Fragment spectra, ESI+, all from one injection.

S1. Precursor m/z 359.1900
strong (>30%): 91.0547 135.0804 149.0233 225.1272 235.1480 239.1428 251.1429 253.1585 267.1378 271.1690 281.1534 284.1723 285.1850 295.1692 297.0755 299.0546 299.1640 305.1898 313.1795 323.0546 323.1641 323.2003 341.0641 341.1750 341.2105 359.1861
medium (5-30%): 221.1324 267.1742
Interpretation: Low-mass fragments fit 91.0547 C7H7+. Often a marker: 91.0547 (benzyl or tropylium); isomers are possible. Formula: undetermined. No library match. RT 29.4 min.

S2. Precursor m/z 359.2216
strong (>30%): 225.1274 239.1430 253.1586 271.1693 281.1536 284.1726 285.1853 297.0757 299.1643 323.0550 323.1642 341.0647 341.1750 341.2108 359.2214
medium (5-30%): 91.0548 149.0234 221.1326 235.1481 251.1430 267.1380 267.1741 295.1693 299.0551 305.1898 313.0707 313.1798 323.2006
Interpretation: Ion formula C22H31O4+; adduct and structure open. (p = 1.00). RT 29.4 min.
Fragment ions: 91.0548 C7H7+; 149.0234 C8H5O3+; 225.1274 C16H17O+; 239.1430 C17H19O+; 253.1586 C18H21O+; 267.1741 C19H23O+ loss of C3H8O3; 271.1693 C18H23O2+ loss of C4H8O2; 281.1536 C19H21O2+ loss of C3H10O2; 285.1853 C19H25O2+ loss of C3H6O2; 295.1693 C20H23O2+ loss of C2H8O2; 299.1643 C19H23O3+ loss of C3H8O; 305.1898 C22H25O+ loss of 3 H2O; 313.1798 C20H25O3+ loss of C2H6O; 323.2006 C22H27O2+ loss of 2 H2O; 341.2108 C22H29O3+ loss of H2O; 359.2214 C22H31O4+ precursor

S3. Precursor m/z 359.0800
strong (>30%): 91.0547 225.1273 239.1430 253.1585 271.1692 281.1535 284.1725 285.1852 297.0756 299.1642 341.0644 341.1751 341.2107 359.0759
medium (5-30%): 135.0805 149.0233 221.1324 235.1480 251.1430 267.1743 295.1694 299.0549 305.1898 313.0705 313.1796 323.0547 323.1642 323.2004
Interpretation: Likely calcium adduct ion: CaC14H22NO5Cl+. (p = 0.53). RT 29.4 min.

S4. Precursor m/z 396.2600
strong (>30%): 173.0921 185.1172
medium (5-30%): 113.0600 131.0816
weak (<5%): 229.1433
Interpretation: Low-mass fragments fit 173.0921 C7H13N2O3+, 131.0816 C5H11N2O2+, 113.0600 C6H9O2+. Tentative formulas, best first: C19H34N5O4+ (score 0.09, explains 75%). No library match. RT 29.5 min.

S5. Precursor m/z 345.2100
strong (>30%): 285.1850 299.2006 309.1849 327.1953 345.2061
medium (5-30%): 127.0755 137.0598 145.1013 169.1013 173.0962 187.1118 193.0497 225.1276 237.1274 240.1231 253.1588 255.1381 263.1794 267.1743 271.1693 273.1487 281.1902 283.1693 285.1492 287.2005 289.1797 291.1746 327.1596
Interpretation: Likely calcium adduct ion: CaC17H36NOCl+. (p = 0.65). RT 29.5 min.

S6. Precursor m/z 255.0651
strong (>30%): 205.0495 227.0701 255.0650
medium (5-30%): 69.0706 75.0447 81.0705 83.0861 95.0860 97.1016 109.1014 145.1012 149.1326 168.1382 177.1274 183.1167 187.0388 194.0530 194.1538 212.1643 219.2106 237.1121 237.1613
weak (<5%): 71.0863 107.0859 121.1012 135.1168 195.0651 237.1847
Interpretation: Ion formula C15H11O4+; adduct and structure open. RT 29.5 min.

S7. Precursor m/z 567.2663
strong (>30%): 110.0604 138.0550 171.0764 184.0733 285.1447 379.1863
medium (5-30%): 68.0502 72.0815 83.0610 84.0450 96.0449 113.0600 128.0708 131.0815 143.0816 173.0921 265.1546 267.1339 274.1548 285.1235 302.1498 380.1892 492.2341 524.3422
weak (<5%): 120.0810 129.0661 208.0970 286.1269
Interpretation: Low-mass fragments fit 173.0921 C7H13N2O3+, 171.0764 C7H11N2O3+, 143.0816 C6H11N2O2+, 131.0815 C5H11N2O2+, 113.0600 C6H9O2+, 110.0604 C6H8NO+, 96.0449 C5H6NO+, 84.0450 C4H6NO+, 83.0610 C4H7N2+, 72.0815 C4H10N+, 68.0502 C4H6N+. Often a marker: 84.0450 (glutamate or glutamine fragment); isomers are possible. Formula: undetermined. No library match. RT 29.6 min.

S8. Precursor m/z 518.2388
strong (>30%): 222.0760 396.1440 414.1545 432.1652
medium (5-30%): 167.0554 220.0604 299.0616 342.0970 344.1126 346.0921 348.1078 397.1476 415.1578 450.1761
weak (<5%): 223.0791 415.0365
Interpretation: Ion C27H36NO9+, likely [M+H]+ of C27H35NO9; structure open. (p = 0.78). RT 29.6 min.
Fragment ions: 167.0554 C5H11O6+; 220.0604 C11H10NO4+; 222.0760 C11H12NO4+; 342.0970 C18H16NO6+; 344.1126 C18H18NO6+; 346.0921 C17H16NO7+; 348.1078 C17H18NO7+; 396.1440 C19H24O9+•; 414.1545 C22H24NO7+; 432.1652 C22H26NO8+ loss of C5H10O; 450.1761 C22H28NO9+ loss of C5H8

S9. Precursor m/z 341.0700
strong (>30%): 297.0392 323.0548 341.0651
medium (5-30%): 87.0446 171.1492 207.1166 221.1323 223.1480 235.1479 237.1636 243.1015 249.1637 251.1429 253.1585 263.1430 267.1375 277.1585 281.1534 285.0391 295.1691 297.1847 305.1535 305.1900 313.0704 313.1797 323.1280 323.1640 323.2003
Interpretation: Likely calcium adduct ion: CaC14H20NO4Cl+. (p = 0.52). RT 29.6 min.

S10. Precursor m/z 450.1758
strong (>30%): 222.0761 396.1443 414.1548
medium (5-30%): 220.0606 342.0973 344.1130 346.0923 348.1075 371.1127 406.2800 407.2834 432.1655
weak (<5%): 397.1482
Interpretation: Ion C22H28NO9+, likely [M+H]+ of C22H27NO9; structure open. (p = 0.82). RT 29.6 min.
Fragment ions: 220.0606 C11H10NO4+; 222.0761 C11H12NO4+; 344.1130 C18H18NO6+; 346.0923 C17H16NO7+; 348.1075 C17H18NO7+; 371.1127 C20H19O7+ loss of C2H9NO2; 396.1443 C22H22NO6+ loss of 3 H2O; 414.1548 C22H24NO7+ loss of 2 H2O; 432.1655 C22H26NO8+ loss of H2O

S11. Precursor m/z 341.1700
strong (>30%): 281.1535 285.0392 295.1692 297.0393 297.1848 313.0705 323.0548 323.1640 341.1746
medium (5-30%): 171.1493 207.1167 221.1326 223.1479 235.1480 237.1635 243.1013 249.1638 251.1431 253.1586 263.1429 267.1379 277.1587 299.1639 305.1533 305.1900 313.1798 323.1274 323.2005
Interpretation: Formula: undetermined. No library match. RT 29.6 min.

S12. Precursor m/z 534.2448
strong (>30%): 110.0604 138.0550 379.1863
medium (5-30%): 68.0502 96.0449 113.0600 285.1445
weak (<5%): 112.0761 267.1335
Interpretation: Low-mass fragments fit 113.0600 C6H9O2+, 110.0604 C6H8NO+, 96.0449 C5H6NO+, 68.0502 C4H6N+. Tentative formulas, best first: C26H36N3O9+ (score 0.23, explains 90%). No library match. RT 29.8 min.

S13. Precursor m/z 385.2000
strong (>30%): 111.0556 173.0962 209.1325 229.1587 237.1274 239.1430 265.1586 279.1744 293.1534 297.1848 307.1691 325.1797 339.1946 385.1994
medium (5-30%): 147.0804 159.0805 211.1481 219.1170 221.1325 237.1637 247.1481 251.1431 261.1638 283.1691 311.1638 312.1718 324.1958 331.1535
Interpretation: Precursor loses CH2O2 to 339.1946, C2H4O2 to 325.1797, C6H10O4 to 239.1430. Low-mass fragments fit 111.0556 C5H7N2O+. Formula: undetermined. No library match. RT 29.8 min.

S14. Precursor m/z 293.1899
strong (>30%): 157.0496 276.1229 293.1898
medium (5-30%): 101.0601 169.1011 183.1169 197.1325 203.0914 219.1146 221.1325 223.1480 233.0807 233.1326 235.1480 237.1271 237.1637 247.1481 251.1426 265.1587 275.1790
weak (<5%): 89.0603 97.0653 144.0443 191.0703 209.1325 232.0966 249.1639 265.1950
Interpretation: Ion formula probably C21H25O+. RT 29.8 min.

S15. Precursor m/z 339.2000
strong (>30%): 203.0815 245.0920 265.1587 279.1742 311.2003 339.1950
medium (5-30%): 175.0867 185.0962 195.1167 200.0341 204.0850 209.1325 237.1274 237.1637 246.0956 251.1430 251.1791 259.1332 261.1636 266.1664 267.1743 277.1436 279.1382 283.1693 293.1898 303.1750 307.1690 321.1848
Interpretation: Formula: undetermined. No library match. RT 29.8 min.

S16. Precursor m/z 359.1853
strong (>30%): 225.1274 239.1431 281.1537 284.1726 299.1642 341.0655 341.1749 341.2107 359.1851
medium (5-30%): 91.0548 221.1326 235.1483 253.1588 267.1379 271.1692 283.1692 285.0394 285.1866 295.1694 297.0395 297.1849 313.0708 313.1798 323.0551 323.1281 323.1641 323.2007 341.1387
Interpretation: Ion formula C21H27O5+; adduct and structure open. (p = 0.98). RT 29.9 min.
Fragment ions: 91.0548 C7H7+; 221.1326 C17H17+; 225.1274 C16H17O+; 235.1483 C18H19+; 239.1431 C17H19O+; 253.1588 C18H21O+; 267.1379 C18H19O2+ loss of C3H8O3; 271.1692 C18H23O2+ loss of C3H4O3; 281.1537 C19H21O2+ loss of C2H6O3; 283.1692 C19H23O2+ loss of C2H4O3; 285.1866 C19H25O2+ loss of C2H2O3; 295.1694 C20H23O2+ loss of CH2O2 + H2O; 297.1849 C20H25O2+ loss of CH2O3; 299.1642 C19H23O3+ loss of C2H4O2; 313.1798 C20H25O3+ loss of CH2O2; 323.1641 C21H23O3+ loss of 2 H2O; 341.1749 C21H25O4+ loss of H2O; 359.1851 C21H27O5+ precursor

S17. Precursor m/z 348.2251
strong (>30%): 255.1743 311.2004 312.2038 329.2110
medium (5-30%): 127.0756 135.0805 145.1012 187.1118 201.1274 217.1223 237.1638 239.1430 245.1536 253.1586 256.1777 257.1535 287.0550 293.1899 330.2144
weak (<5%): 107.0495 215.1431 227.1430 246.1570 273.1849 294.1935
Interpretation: Ion C21H31O4+, likely [M+H]+ of C21H30O4; structure open. What was isolated is the M+1 isotope of that ion. (p = 0.78). RT 29.9 min.

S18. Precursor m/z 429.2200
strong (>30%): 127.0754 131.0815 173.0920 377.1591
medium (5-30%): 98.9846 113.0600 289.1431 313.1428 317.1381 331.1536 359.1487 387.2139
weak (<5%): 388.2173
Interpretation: Low-mass fragments fit 173.0920 C7H13N2O3+, 131.0815 C5H11N2O2+, 113.0600 C6H9O2+. Tentative formulas, best first: C24H33N2O3S+ (score 0.08, explains 62%). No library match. RT 29.9 min.

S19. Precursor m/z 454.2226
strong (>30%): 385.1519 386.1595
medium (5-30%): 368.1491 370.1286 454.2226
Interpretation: Ion formula probably C26H32NO6+. (p = 0.68). RT 30.0 min.
Fragment ions: 368.1491 C21H22NO5+ loss of C5H10O; 370.1286 C20H20NO6+ loss of C6H12; 385.1519 C21H23NO6+•; 386.1595 C21H24NO6+ loss of C5H8; 454.2226 C26H32NO6+ precursor

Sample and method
Species: Aspergillus nidulans
MS platform: Q Exactive
Preparation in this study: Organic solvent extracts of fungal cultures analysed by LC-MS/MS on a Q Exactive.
Genotype: wild type
Strain: FGSC A4
Extract: organic solvent extract
Study: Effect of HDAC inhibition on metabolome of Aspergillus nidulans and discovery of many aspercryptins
Keywords: HDAC inhibition, natural products, Secondary Metabolites, aspercryptin, fellutamide
